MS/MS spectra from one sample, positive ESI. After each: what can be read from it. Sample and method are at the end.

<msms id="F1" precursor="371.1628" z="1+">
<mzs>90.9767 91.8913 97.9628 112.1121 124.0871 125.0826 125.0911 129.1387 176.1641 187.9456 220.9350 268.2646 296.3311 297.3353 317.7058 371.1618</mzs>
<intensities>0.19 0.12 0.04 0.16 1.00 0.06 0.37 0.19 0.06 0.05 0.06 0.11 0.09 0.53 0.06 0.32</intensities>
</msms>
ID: Fragments with one fitting formula: 129.1387 C7H17N2+, 125.0826 C5H9N4+, 124.0871 C6H10N3+, 112.1121 C7H14N+. Formula: undetermined. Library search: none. RT = 13.0 min

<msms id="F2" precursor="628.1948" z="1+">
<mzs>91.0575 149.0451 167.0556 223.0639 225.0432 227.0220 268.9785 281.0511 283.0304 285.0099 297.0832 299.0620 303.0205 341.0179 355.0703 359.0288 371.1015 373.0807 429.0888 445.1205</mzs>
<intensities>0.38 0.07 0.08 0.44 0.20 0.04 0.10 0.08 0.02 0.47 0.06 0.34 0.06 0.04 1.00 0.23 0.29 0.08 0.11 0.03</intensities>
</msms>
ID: Likely siloxane background ion. RT = 11.4 min

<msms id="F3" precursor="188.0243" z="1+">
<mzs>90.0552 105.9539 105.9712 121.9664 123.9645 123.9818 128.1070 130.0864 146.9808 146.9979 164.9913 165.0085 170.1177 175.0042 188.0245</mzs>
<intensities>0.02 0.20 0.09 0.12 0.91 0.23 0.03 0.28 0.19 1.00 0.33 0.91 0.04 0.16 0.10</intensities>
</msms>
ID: Reads as iron adduct ion (FeC5H12N2O2+). RT = 13.0 min

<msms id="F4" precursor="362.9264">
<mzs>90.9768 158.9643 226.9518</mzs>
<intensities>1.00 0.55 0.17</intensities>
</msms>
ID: Reads as salt cluster ion (C5H5O10Na6+). RT = 13.0 min

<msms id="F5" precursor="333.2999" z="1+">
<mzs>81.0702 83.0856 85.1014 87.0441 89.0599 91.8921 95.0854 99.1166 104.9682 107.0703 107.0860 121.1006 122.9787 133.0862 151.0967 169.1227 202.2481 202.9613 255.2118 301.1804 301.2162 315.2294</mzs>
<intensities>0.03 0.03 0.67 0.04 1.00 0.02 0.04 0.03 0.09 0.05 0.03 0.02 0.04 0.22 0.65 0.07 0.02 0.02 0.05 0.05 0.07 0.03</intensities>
<assignment>"" "" "C6H13+" "C4H7O2+" "" "" "C7H11+" "" "" "C4H11O3+" "" "" "" "" "C6H15O4+ loss of C13H26" "C10H17O2+ loss of C9H24O2" "" "" "" "" "" ""</assignment>
</msms>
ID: Tentatively 2-[2-(2-tridecoxyethoxy)ethoxy]ethanol, CCCCCCCCCCCCCOCCOCCOCCO or a related isomer (C19H40O4, [M+H]+). Class: Organooxygen compounds. RT = 10.8 min.
Candidates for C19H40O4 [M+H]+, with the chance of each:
  2-[2-(2-tridecoxyethoxy)ethoxy]ethanol, CCCCCCCCCCCCCOCCOCCOCCO 60%
  2-[2-[2-(11-methyldodecoxy)ethoxy]ethoxy]ethanol, CC(C)CCCCCCCCCCOCCOCCOCCO 4%
  something else 36%

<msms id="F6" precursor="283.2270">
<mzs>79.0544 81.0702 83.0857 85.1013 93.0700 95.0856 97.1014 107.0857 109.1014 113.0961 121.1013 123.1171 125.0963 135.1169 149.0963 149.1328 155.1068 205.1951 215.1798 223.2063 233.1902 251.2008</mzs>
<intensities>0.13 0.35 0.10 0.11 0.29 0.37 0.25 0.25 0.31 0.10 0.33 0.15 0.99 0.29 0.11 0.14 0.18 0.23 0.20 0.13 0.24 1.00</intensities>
<assignment>"C6H7+" "C6H9+" "C6H11+" "C6H13+ loss of C11H18O3" "C7H9+ loss of C10H22O3" "C7H11+ loss of C10H20O3" "C7H13+ loss of C10H18O3" "C8H11+ loss of C9H20O3" "C8H13+ loss of C9H18O3" "C7H13O+ loss of C10H18O2" "C9H13+ loss of C8H18O3" "C9H15+ loss of C8H16O3" "C8H13O+ loss of C9H18O2" "C10H15+ loss of C7H16O3" "C10H13O+ loss of C7H18O2" "C11H17+ loss of C6H14O3" "C9H15O2+ loss of C8H16O" "C15H25+ loss of C2H6O3" "C16H23+ loss of CH8O3" "C15H27O+ loss of C2H4O2" "C16H25O+ loss of CH6O2" "C16H27O2+ loss of CH4O"</assignment>
</msms>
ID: A weak lead: FA 16:2;O methyl ester, C17H30O3, [M+H]+. RT = 10.7 min

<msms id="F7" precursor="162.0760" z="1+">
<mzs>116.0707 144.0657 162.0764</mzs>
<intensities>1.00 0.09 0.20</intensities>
<assignment>"C5H10NO2+ loss of CH2O2" "C6H10NO3+ loss of H2O" "precursor"</assignment>
</msms>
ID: Ion C6H12NO4+, likely [M+H]+ of C6H11NO4; structure open. RT = 13.0 min

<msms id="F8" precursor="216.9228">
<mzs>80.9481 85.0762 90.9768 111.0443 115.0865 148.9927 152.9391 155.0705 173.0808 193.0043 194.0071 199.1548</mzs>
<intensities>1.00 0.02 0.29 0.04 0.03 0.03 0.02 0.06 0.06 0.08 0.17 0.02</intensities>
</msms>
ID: Reads as salt cluster ion (C2H2O4ClNa4+). RT = 13.0 min

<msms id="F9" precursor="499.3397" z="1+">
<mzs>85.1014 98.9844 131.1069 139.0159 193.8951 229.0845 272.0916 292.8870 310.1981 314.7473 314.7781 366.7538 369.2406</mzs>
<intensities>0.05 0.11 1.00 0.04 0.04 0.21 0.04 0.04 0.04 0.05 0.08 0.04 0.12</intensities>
<assignment>"C6H13+" "H4O4P+" "C7H15O2+" "" "" "C7H18O6P+" "" "" "" "" "" "" "C17H38O6P+ loss of C7H14O2"</assignment>
</msms>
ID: Tentative composition C24H52O8P+. Class: Organic phosphoric acids and derivatives. RT = 10.9 min

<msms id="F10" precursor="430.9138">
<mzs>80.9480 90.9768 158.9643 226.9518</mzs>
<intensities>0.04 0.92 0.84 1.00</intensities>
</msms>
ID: Reads as salt cluster ion (C6H6O12Na7+). RT = 13.0 min

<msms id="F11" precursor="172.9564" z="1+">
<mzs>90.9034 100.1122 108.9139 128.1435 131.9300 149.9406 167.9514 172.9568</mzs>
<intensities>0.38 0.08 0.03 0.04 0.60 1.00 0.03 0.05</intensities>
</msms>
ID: Likely inorganic or metal-containing ion. RT = 13.1 min

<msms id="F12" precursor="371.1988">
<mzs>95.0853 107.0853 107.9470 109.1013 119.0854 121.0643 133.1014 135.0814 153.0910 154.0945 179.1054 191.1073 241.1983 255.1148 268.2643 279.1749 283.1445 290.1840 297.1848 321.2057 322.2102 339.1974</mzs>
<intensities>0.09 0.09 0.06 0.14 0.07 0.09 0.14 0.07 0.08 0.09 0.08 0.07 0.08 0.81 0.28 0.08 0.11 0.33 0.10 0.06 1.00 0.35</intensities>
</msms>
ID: Tentative composition C21H32KO3+. Another ion of the same compound would help confirm this. Much of the strong signal is not assigned to this ion. RT = 10.7 min

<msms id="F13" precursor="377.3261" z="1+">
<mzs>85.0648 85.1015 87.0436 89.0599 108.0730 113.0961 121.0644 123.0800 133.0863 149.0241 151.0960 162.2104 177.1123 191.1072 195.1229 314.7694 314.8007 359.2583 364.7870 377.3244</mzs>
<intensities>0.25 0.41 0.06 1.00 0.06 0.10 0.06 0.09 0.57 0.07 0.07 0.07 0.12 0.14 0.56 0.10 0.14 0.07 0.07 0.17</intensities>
<assignment>"C5H9O+" "C6H13+" "C4H7O2+" "" "" "C7H13O+" "C8H9O+" "C8H11O+" "" "" "C6H15O4+" "" "" "" "C8H19O5+ loss of C13H26" "" "" "" "" "precursor"</assignment>
</msms>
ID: Tentatively 2-[2-[2-(2-tridecoxyethoxy)ethoxy]ethoxy]ethanol, CCCCCCCCCCCCCOCCOCCOCCOCCO or a related isomer (C21H44O5, [M+H]+). Class: Organooxygen compounds. RT = 10.8 min.
Candidates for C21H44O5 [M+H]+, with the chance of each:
  2-[2-[2-(2-tridecoxyethoxy)ethoxy]ethoxy]ethanol, CCCCCCCCCCCCCOCCOCCOCCOCCO 58%
  something else 42%

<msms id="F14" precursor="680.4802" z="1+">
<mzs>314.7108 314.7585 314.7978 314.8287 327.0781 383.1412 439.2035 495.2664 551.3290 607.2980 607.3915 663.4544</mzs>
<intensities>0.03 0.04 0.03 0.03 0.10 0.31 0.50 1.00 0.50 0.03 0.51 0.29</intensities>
<assignment>"" "" "" "" "C18H16O4P+" "C22H24O4P+" "C26H32O4P+" "C30H40O4P+ loss of C12H27N" "C34H48O4P+ loss of C8H19N" "" "C38H56O4P+ loss of C4H11N" "C42H64O4P+ loss of NH3"</assignment>
</msms>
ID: [M+NH4]+ of C42H63O4P, probably Tris(2,4-di-tert-butylphenyl)phosphate, CC(C)(C)c1ccc(OP(=O)(Oc2ccc(C(C)(C)C)cc2C(C)(C)C)Oc2ccc(C(C)(C)C)cc2C(C)(C)C)c(C(C)(C)C)c1. Class: Organic phosphoric acids and derivatives. RT = 12.8 min.
Candidates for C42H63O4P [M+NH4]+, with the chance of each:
  Tris(2,4-di-tert-butylphenyl)phosphate, CC(C)(C)c1ccc(OP(=O)(Oc2ccc(C(C)(C)C)cc2C(C)(C)C)Oc2ccc(C(C)(C)C)cc2C(C)(C)C)c(C(C)(C)C)c1 84%
  something else 16%

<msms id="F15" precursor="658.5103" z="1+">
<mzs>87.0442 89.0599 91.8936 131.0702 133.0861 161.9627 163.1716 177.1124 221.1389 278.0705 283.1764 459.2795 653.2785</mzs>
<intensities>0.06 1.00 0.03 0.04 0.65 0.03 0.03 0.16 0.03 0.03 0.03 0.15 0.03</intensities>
<assignment>"C4H7O2+" "C4H9O2+" "" "C6H11O3+" "C6H13O3+" "" "" "C8H17O4+" "" "" "" "C20H43O11+ loss of C13H29N" ""</assignment>
</msms>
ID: Ion C33H72NO11+, likely [M+NH4]+ of C33H68O11; structure open. Class: Organooxygen compounds. RT = 10.9 min.
Candidates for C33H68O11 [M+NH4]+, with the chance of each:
  C13-Alcohol-10-ethoxylate, CCCCCCCCCCCCCOCCOCCOCCOCCOCCOCCOCCOCCOCCOCCO 23%
  CCCCCCCCCCCC(C)OCCOCCOCCOCCOCCOCCOCCOCCOCCOCCO 20%
  CC(C)CCCCCCCCCCOCCOCCOCCOCCOCCOCCOCCOCCOCCOCCO 5%
  something else 52%

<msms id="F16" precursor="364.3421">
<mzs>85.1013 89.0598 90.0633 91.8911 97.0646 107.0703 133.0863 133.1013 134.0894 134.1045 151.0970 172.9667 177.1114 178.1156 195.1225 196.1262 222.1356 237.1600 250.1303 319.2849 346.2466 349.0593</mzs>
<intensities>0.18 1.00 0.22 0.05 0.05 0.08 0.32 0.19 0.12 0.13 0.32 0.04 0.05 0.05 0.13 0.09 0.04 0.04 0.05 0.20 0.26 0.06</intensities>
<assignment>"C6H13+" "" "" "" "C6H9O+" "C4H11O3+" "" "C10H13+" "" "" "C6H15O4+" "" "" "" "" "" "" "" "" "C18H39O4+ loss of C2H7N" "" ""</assignment>
</msms>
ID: Ion C20H46NO4+, likely [M+NH4]+ of C20H42O4; structure open. Class: Organooxygen compounds. RT = 10.8 min.
Candidates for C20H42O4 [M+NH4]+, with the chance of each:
  2-[2-(2-tetradecoxyethoxy)ethoxy]ethanol, CCCCCCCCCCCCCCOCCOCCOCCO 52%
  something else 48%

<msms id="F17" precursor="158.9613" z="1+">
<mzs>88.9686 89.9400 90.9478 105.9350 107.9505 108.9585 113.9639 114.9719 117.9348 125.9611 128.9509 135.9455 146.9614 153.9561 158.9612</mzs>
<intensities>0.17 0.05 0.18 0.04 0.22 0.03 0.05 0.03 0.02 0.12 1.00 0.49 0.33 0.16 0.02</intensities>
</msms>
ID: Likely inorganic or metal-containing ion. RT = 13.3 min

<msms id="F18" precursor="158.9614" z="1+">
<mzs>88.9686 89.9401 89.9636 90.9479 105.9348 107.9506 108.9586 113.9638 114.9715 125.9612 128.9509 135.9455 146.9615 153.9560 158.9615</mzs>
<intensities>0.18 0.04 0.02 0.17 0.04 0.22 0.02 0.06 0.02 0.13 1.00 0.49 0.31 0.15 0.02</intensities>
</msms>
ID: Likely inorganic or metal-containing ion. RT = 13.8 min

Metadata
Source given for the study: Ocean Environmental Samples
Instrument: Q Exactive
Study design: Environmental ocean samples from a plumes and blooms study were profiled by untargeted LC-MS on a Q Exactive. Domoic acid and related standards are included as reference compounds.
Method: Q Exactive LC-MS
Dataset: 220420 PlumesBlooms EnvMetabOrbi
Repository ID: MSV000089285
